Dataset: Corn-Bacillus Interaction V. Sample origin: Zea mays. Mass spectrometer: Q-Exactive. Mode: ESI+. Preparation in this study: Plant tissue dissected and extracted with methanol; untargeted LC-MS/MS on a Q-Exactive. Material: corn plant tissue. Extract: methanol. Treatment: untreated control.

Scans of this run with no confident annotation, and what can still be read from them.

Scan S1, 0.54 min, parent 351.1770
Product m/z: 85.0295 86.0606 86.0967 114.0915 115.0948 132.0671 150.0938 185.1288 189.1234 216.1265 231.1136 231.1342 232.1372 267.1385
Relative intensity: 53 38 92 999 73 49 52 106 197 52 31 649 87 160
C14H27N2O8+; most likely C14H26N2O8 as [M+H]+. No structure assigned. (p = 0.79).
Ranked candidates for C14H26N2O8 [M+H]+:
  CC(NC(=O)C(NC1OC(CO)C(O)C(O)C1O)C(C)C)C(=O)O (in silico) 0.10
  something else 0.90
Fragment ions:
  m/z 85.0295 C4H5O2+
  m/z 86.0967 C5H12N+
  m/z 114.0915 C6H12NO+
  m/z 185.1288 C9H17N2O2+ (C5H10O6 lost)
  m/z 189.1234 C8H17N2O3+ (C6H10O5 lost)
  m/z 231.1342 C10H19N2O4+ (C4H8O4 lost)

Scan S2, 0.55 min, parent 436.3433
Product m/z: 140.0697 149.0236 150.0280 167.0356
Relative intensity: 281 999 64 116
Tentative composition C26H46NO4+. Class: Benzene and substituted derivatives. (p = 0.72).
Fragment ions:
  m/z 140.0697 C7H10NO2+
  m/z 149.0236 C8H5O3+

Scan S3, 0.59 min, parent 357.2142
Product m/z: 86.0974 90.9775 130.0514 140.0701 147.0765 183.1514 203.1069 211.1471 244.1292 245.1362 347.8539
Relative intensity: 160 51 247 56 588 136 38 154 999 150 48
[M+H]+ of C16H28N4O5; a weak lead is Ile-Pro-Gln, CCC(C)C(N)C(=O)N1CCCC1C(=O)NC(CCC(N)=O)C(=O)O or something close to it. (p = 0.53).
Ranked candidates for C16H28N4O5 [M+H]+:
  Ile-Pro-Gln, CCC(C)C(N)C(=O)N1CCCC1C(=O)NC(CCC(N)=O)C(=O)O 0.38
  Leu-Pro-Gln, CC(C)CC(N)C(=O)N1CCCC1C(=O)NC(CCC(N)=O)C(=O)O 0.20
  something else 0.42
Fragment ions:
  m/z 86.0974 C5H12N+
  m/z 140.0701 C7H10NO2+
  m/z 147.0765 C5H11N2O3+
  m/z 244.1292 C10H18N3O4+ (C6H11NO lost)

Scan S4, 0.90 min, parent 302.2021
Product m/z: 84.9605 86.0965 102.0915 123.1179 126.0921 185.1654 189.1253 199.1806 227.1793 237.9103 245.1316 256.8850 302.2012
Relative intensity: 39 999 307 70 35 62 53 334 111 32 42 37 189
Low-mass fragments fit 123.1179 C9H15+, 86.0965 C5H12N+.

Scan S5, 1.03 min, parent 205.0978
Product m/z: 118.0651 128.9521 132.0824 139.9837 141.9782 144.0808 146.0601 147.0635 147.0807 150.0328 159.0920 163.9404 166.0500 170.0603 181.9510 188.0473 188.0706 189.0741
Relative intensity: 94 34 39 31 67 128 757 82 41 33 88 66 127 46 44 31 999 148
Likely Tryptophan, NC(Cc1c[nH]c2ccccc12)C(=O)O (C11H12N2O2, [M+H]+). Class: Indoles and derivatives. (p = 0.83).
Ranked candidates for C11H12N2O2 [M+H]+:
  Tryptophan, NC(Cc1c[nH]c2ccccc12)C(=O)O 0.83
  something else 0.17
Fragment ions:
  m/z 118.0651 C8H8N+ (*c1c[nH]c2ccccc12)
  m/z 144.0808 C10H10N+ (CH3NO2 lost)
  m/z 146.0601 C9H8NO+ (C2H5NO lost)
  m/z 147.0807 C10H11O+ (CH2N2O lost)
  m/z 159.0920 C10H11N2+ tryptophan immonium
  m/z 170.0603 C11H8NO+ (H2O + NH3 lost)
  m/z 188.0706 C11H10NO2+ (NH3 lost)

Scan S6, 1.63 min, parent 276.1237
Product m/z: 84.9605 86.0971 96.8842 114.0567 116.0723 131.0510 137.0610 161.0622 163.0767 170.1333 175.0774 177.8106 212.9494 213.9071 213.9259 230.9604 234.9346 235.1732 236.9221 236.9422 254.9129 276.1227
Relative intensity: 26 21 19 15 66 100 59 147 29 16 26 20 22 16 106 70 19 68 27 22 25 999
C15H18NO4+; most likely C15H17NO4 as [M+H]+. No structure assigned.

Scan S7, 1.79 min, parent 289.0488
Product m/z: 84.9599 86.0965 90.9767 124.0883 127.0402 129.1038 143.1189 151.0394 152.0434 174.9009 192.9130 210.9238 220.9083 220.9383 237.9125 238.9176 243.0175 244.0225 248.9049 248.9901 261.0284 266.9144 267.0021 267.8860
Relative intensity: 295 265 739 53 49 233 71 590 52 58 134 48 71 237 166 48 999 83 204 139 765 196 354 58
Low-mass fragments fit 86.0965 C5H12N+.

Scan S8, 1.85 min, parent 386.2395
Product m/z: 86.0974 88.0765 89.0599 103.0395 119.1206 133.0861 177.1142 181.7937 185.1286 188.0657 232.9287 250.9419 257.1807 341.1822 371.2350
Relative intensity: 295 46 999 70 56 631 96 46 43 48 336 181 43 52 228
Tentative composition C16H36NO9+. The call may need more than this one scan. (p = 0.56).
Fragment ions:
  m/z 89.0599 C4H9O2+
  m/z 103.0395 C4H7O3+
  m/z 133.0861 C6H13O3+
  m/z 341.1822 C14H29O9+ (C2H7N lost)

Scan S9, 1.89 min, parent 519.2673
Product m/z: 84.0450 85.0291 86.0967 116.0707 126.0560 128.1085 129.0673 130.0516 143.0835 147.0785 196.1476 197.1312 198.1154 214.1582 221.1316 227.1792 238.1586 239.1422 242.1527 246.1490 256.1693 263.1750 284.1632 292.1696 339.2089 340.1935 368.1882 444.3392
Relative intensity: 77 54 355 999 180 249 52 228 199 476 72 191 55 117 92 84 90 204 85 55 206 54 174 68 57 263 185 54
Low-mass fragments fit 126.0560 C6H8NO2+, 116.0707 C5H10NO2+, 86.0967 C5H12N+, 85.0291 C4H5O2+, 84.0450 C4H6NO+.

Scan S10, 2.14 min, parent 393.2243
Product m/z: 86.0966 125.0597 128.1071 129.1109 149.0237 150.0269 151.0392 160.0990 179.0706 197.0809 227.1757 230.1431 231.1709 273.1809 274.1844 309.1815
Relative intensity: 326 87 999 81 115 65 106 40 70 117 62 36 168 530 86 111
C17H33N2O8+; most likely C17H32N2O8 as [M+H]+. No structure assigned. Class: Carboxylic acids and derivatives. (p = 0.83).
Fragment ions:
  m/z 86.0966 C5H12N+
  m/z 125.0597 C7H9O2+
  m/z 128.1071 C7H14NO+
  m/z 149.0237 C8H5O3+
  m/z 151.0392 C8H7O3+
  m/z 179.0706 C10H11O3+
  m/z 197.0809 C10H13O4+ (C7H20N2O4 lost)
  m/z 227.1757 C12H23N2O2+ (C5H10O6 lost)
  m/z 231.1709 C11H23N2O3+ (C6H10O5 lost)
  m/z 273.1809 C13H25N2O4+ (C4H8O4 lost)
  m/z 309.1815 C16H25N2O4+ (CH8O4 lost)

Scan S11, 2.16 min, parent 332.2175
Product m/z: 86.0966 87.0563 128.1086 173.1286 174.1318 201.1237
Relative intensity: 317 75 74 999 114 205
[M+H]+ of C15H29N3O5; a weak lead is Ser-Ile-Leu, CCC(C)C(NC(=O)C(N)CO)C(=O)NC(CC(C)C)C(=O)O or something close to it. Class: Carboxylic acids and derivatives. (p = 0.51).
Ranked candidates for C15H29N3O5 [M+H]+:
  Ser-Ile-Ile, CCC(C)C(NC(=O)C(NC(=O)C(N)CO)C(C)CC)C(=O)O 0.16
  Ser-Ile-Leu, CCC(C)C(NC(=O)C(N)CO)C(=O)NC(CC(C)C)C(=O)O 0.10
  Ser-Leu-Leu, CC(C)CC(NC(=O)C(CC(C)C)NC(=O)C(N)CO)C(=O)O 0.04
  Ser-Leu-Ile, CCC(C)C(NC(=O)C(CC(C)C)NC(=O)C(N)CO)C(=O)O 0.04
  something else 0.66
Fragment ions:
  m/z 86.0966 C5H12N+
  m/z 87.0563 C3H7N2O+
  m/z 173.1286 C8H17N2O2+ (C7H13NO3 lost)
  m/z 201.1237 C9H17N2O3+ (C6H13NO2 lost)

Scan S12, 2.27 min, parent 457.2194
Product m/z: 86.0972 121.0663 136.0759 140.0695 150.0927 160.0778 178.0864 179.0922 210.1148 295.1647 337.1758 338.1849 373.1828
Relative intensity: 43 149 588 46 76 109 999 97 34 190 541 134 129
C21H33N2O9+; most likely C21H32N2O9 as [M+H]+. No structure assigned. (p = 0.79).
Fragment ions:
  m/z 86.0972 C5H12N+
  m/z 136.0759 C8H10NO+
  m/z 178.0864 C10H12NO2+
  m/z 295.1647 C15H23N2O4+ (C6H10O5 lost)
  m/z 337.1758 C17H25N2O5+ (C4H8O4 lost)
  m/z 338.1849 C17H26N2O5+•

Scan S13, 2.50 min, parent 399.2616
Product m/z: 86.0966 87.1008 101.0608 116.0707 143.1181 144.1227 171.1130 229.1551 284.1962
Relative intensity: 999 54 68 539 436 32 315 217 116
[M+H]+ of C19H34N4O5; a weak lead is Ile-Gly-Leu-Pro, CCC(C)C(N)C(=O)NCC(=O)NC(CC(C)C)C(=O)N1CCCC1C(=O)O or something close to it. (p = 0.52).
Fragment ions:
  m/z 86.0966 C5H12N+
  m/z 101.0608 C5H9O2+
  m/z 116.0707 C5H10NO2+
  m/z 143.1181 C7H15N2O+
  m/z 171.1130 C8H15N2O2+
  m/z 229.1551 C11H21N2O3+ (C8H14N2O2 lost)
  m/z 284.1962 C14H26N3O3+ (C5H9NO2 lost)

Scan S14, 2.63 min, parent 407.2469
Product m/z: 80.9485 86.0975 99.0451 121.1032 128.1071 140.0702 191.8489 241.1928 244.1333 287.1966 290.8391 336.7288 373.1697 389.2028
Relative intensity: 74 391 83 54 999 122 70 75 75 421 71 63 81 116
Low-mass fragments fit 99.0451 C5H7O2+, 86.0975 C5H12N+.

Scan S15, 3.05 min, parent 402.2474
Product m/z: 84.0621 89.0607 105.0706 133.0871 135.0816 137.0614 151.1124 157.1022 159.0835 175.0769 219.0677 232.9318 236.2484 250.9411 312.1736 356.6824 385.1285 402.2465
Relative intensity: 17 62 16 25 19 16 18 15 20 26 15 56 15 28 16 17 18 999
Low-mass fragments fit 157.1022 C12H13+, 151.1124 C10H15O+, 135.0816 C9H11O+, 105.0706 C8H9+, 89.0607 C4H9O2+.

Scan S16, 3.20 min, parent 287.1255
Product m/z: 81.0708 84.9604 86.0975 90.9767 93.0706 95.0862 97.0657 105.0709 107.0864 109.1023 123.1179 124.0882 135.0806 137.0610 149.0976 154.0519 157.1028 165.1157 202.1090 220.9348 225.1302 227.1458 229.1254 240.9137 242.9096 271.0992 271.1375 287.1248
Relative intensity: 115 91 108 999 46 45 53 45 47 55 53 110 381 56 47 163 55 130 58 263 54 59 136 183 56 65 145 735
Low-mass fragments fit 123.1179 C9H15+, 109.1023 C8H13+, 97.0657 C6H9O+, 86.0975 C5H12N+, 81.0708 C6H9+.

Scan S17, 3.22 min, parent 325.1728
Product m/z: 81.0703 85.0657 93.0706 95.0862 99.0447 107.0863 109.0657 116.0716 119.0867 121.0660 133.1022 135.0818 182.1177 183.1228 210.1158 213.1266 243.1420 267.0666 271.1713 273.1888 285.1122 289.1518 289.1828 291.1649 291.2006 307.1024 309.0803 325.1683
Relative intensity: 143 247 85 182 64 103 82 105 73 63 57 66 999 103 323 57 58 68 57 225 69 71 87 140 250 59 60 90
Low-mass fragments fit 133.1022 C10H13+, 121.0660 C8H9O+, 119.0867 C9H11+, 116.0716 C5H10NO2+, 109.0657 C7H9O+, 107.0863 C8H11+, 99.0447 C5H7O2+, 95.0862 C7H11+, 93.0706 C7H9+, 85.0657 C5H9O+, 81.0703 C6H9+.

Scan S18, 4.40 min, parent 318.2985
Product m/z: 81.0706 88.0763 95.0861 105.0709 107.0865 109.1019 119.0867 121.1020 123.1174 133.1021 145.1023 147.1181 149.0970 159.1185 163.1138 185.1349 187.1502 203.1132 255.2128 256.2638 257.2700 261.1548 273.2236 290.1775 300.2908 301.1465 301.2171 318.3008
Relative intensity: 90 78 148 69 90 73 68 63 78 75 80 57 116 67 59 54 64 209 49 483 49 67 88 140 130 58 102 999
Ion formula C18H40NO3+; adduct and structure open. This scan alone may not settle the call. (p = 0.94).
Fragment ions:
  m/z 81.0706 C6H9+
  m/z 88.0763 C4H10NO+
  m/z 95.0861 C7H11+
  m/z 105.0709 C8H9+
  m/z 107.0865 C8H11+
  m/z 109.1019 C8H13+
  m/z 119.0867 C9H11+ (C9H29NO3 lost)
  m/z 121.1020 C9H13+ (C9H27NO3 lost)
  m/z 123.1174 C9H15+ (C9H25NO3 lost)
  m/z 133.1021 C10H13+ (C8H27NO3 lost)
  m/z 147.1181 C11H15+ (C7H25NO3 lost)
  m/z 256.2638 C16H34NO+ (C2H6O2 lost)
  m/z 300.2908 C18H38NO2+ (H2O lost)
  m/z 318.3008 precursor

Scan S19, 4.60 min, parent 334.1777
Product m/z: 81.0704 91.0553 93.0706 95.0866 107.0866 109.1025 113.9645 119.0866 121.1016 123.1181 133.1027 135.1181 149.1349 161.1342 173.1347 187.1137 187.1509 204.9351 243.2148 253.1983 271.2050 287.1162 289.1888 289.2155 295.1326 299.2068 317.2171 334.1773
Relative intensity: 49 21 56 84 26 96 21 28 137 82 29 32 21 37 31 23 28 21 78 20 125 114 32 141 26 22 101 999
Low-mass fragments fit 121.1016 C9H13+, 119.0866 C9H11+, 107.0866 C8H11+, 95.0866 C7H11+, 93.0706 C7H9+, 91.0553 C7H7+, 81.0704 C6H9+.
